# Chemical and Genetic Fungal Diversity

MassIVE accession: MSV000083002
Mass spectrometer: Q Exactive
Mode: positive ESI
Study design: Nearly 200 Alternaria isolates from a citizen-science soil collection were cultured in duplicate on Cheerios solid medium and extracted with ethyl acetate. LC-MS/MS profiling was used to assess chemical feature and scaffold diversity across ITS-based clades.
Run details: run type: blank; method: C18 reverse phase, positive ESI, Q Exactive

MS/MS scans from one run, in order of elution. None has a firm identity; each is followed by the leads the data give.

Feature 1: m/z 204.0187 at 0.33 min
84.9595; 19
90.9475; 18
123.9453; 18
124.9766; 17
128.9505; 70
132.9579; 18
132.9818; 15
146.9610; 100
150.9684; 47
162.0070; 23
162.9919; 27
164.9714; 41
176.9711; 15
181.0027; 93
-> Reads as inorganic or metal-containing ion. Confidence 0.80.

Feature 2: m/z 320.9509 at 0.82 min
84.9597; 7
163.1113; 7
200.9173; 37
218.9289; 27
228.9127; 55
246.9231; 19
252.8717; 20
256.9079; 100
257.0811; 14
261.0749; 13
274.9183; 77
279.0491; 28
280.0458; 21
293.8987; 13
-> Reads as inorganic or metal-containing ion. Confidence 0.80.

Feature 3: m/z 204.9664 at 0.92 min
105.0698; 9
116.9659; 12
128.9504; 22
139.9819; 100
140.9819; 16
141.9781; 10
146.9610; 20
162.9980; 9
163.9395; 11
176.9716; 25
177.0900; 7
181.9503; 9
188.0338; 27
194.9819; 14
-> Reads as inorganic or metal-containing ion. Confidence 0.80.

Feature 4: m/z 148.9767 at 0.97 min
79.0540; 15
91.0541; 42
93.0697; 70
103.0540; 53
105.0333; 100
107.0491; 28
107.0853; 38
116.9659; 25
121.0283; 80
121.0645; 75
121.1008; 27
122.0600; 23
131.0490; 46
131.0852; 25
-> Formula: undetermined. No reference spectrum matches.

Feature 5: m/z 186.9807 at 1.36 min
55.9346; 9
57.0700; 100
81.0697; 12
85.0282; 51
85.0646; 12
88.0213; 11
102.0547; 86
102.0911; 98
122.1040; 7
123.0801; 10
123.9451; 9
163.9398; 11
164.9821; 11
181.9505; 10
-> Formula: undetermined. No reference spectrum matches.

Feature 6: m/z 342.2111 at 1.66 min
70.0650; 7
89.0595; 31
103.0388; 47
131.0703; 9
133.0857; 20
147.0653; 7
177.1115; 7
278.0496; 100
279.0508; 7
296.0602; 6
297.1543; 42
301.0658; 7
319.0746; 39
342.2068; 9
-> Mass differences fit C2H7N to 297.1543. C14H32NO8+; most likely C14H28O8 as [M+NH4]+. No structure assigned. A better scan would help confirm this. Confidence 0.81.
Chance of each structure for C14H28O8 [M+NH4]+: CCOC(=O)COCCOCCOCCOCCOCCO 0.10; other 0.90

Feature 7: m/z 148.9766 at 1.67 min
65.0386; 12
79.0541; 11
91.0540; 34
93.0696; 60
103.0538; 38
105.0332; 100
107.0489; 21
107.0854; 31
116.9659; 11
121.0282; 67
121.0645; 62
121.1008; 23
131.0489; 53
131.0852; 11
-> Formula: undetermined. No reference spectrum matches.

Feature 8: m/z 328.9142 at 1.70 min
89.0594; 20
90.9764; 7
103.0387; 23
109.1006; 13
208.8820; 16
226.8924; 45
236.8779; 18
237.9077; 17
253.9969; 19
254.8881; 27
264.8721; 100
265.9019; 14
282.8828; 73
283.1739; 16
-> Reads as inorganic or metal-containing ion. Confidence 0.80.

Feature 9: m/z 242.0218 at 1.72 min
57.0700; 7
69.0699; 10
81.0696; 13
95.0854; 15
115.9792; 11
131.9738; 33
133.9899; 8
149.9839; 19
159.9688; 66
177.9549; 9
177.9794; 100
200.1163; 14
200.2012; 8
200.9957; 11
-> Formula: undetermined. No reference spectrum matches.

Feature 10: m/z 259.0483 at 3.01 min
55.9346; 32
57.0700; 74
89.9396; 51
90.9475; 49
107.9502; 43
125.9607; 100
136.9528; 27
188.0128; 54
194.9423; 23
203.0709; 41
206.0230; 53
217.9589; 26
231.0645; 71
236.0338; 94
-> Reads as iron adduct ion (FeC7H15N4O3+). Confidence 0.80.

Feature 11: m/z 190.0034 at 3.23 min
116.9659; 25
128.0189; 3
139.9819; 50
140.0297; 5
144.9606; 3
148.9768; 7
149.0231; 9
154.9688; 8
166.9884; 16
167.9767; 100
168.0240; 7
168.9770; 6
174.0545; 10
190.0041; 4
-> Reads as inorganic or metal-containing ion. Confidence 0.80.

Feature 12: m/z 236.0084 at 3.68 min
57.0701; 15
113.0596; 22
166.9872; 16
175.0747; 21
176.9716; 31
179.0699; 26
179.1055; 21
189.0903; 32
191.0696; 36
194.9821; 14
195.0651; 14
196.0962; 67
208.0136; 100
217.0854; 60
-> Reads as metal adduct ion. Confidence 0.56.

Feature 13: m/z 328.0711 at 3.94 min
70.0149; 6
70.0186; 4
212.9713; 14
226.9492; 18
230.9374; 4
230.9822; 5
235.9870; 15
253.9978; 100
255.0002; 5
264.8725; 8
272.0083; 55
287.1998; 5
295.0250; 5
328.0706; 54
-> Reads as iron adduct ion (FeC12H20N2O5+). Confidence 0.50.

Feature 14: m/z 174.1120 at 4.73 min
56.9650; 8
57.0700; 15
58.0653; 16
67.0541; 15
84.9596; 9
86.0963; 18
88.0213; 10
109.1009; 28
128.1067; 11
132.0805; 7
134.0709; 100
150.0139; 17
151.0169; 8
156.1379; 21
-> Mass differences fit CH2O2 to 128.1067. C8H16NO3+; most likely C8H15NO3 as [M+H]+. No structure assigned.

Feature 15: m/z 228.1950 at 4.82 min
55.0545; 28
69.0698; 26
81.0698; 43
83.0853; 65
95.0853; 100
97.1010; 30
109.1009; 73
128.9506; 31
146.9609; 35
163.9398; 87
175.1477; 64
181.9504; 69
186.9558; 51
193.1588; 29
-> Mass differences fit H2O + NH3 to 193.1588. C13H26NO2+; most likely C13H25NO2 as [M+H]+. No structure assigned. Confidence 0.80.

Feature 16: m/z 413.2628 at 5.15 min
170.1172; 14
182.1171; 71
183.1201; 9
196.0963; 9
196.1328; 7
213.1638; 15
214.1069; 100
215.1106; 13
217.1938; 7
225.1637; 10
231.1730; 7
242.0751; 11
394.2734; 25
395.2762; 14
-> Small ions: 170.1172 C9H16NO2+. Candidate ion formulas, none certain: C21H37N2O6+ 0.11. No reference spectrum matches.

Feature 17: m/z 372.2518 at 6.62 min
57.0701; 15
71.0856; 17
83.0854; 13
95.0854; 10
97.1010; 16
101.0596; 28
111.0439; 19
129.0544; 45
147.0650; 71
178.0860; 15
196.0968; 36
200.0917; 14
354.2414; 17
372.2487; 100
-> Mass differences fit H2O to 354.2414. Small ions: 147.0650 C6H11O4+, 129.0544 C6H9O3+, 111.0439 C6H7O2+, 101.0596 C5H9O2+, 97.1010 C7H13+, 83.0854 C6H11+, 71.0856 C5H11+, 57.0701 C4H9+. Formula: undetermined. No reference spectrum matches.

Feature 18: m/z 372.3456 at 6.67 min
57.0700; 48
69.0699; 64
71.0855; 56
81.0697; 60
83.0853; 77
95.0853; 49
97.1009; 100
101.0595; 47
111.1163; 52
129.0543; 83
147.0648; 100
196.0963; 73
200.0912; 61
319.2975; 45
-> Composition C22H46NO3+; not identified further. Confidence 0.91.

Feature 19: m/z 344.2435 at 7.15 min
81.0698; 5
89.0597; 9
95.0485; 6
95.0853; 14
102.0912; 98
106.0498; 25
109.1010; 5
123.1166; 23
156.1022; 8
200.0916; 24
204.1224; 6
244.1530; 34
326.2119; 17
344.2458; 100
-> Small ions: 123.1166 C9H15+, 109.1010 C8H13+, 106.0498 C3H8NO3+, 102.0912 C5H12NO+, 95.0853 C7H11+, 95.0485 C6H7O+, 89.0597 C4H9O2+, 81.0698 C6H9+. Candidate ion formulas, none certain: C18H34NO5+ 0.33. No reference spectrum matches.

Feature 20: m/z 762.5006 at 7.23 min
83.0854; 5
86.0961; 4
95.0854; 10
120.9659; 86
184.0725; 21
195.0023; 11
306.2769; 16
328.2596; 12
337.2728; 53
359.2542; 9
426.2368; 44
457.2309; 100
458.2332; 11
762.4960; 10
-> [M+Na]+ of C41H74NO8P; probably LNAPE 18:2/N-18:2, CCCCCC=CCC=CCCCCCCCC(=O)NCCOP(=O)(O)OCC(O)COC(=O)CCCCCCCC=CCC=CCCCCC or a near isomer. Confidence 0.70.
Chance of each structure for C41H74NO8P [M+Na]+: LNAPE 18:2/N-18:2, CCCCCC=CCC=CCCCCCCCC(=O)NCCOP(=O)(O)OCC(O)COC(=O)CCCCCCCC=CCC=CCCCCC 0.44; other 0.56

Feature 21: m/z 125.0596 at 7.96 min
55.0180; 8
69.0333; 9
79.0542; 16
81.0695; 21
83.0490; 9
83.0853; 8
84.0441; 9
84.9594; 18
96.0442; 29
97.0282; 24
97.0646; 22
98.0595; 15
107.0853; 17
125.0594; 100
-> Mass differences fit CO to 97.0646, C2H4 to 97.0282, CO2 to 81.0695, CH2O2 to 79.0542. Composition C7H9O2+; not identified further. A better scan would help confirm this.

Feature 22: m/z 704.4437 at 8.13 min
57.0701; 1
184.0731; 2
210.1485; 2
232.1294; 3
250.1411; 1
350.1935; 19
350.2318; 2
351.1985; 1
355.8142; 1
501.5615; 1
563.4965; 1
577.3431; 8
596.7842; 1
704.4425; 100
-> [M+Na]+ of C36H63N3O9; a weak lead is Enniatin A, CCC(C)C1C(=O)OC(C(C)C)C(=O)N(C)C(C(C)CC)C(=O)OC(C(C)C)C(=O)N(C)C(C(C)CC)C(=O)OC(C(C)C)C(=O)N1C or something close to it. Confidence 0.59.
Chance of each structure for C36H63N3O9 [M+Na]+: Enniatin A, CCC(C)C1C(=O)OC(C(C)C)C(=O)N(C)C(C(C)CC)C(=O)OC(C(C)C)C(=O)N(C)C(C(C)CC)C(=O)OC(C(C)C)C(=O)N1C 0.59; Enniatin A2, CCC(C)C1C(=O)OC(C(C)C)C(=O)N(C)C(C(C)CC)C(=O)OC(C(C)C)C(=O)N(C)C(CC(C)C)C(=O)OC(C(C)C)C(=O)N1C 0.08; Enniatin C, CC(C)CC1C(=O)OC(C(C)C)C(=O)N(C)C(CC(C)C)C(=O)OC(C(C)C)C(=O)N(C)C(CC(C)C)C(=O)OC(C(C)C)C(=O)N1C 0.06; other 0.27

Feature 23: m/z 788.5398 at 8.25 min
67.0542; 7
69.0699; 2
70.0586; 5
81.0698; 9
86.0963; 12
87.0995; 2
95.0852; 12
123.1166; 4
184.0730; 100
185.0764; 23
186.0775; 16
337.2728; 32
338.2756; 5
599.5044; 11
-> Likely the lipid PS 36:2 (C42H78NO10P, [M+H]+). Confidence 0.82.

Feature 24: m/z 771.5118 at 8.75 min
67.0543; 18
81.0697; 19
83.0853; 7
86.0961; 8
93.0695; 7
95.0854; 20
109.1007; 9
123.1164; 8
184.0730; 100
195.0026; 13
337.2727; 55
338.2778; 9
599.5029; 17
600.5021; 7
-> Small ions: 123.1164 C9H15+, 109.1007 C8H13+, 95.0854 C7H11+, 93.0695 C7H9+, 86.0961 C5H12N+, 83.0853 C6H11+, 81.0697 C6H9+, 67.0543 C5H7+. Formula: undetermined. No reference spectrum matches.

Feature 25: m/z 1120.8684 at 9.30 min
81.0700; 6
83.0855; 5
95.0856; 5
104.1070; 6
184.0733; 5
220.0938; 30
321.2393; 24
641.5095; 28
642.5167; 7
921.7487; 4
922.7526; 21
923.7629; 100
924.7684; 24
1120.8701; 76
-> Small ions: 104.1070 C5H14NO+, 95.0856 C7H11+, 83.0855 C6H11+, 81.0700 C6H9+. Formula: undetermined. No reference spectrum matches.

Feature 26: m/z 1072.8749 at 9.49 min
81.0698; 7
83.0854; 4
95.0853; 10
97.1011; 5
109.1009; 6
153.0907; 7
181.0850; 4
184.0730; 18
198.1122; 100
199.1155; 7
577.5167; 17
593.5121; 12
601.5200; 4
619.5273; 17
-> Small ions: 109.1009 C8H13+, 95.0853 C7H11+, 81.0698 C6H9+. Formula: undetermined. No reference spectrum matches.

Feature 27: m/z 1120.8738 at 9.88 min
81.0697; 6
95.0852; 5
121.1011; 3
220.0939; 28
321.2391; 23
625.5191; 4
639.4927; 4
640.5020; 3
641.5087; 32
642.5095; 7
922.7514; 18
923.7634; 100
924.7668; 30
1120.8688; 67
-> Small ions: 95.0852 C7H11+, 81.0697 C6H9+. Formula: undetermined. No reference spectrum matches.

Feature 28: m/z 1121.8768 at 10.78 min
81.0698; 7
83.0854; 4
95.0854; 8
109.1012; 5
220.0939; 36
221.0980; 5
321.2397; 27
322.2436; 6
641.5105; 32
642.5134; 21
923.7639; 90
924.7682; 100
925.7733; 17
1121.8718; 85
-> Small ions: 109.1012 C8H13+, 95.0854 C7H11+, 81.0698 C6H9+. Formula: undetermined. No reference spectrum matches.

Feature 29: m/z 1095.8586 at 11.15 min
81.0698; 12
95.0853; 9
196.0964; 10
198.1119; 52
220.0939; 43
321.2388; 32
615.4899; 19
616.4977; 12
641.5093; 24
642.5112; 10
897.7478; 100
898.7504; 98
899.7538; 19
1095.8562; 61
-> Small ions: 95.0853 C7H11+, 81.0698 C6H9+. Formula: undetermined. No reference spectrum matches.
